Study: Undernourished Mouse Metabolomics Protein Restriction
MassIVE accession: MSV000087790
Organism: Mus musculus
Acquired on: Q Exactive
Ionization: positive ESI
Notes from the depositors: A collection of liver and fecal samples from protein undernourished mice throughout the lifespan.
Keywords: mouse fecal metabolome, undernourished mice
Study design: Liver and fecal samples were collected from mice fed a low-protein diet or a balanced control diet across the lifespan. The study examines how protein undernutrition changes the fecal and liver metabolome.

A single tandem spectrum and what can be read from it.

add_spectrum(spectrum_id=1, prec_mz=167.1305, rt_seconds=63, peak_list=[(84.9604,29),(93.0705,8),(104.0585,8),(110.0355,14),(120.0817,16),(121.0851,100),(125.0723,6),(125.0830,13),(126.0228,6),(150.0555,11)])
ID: Mass differences fit C3H6 to 125.0830. Small ions: 93.0705 C7H9+.
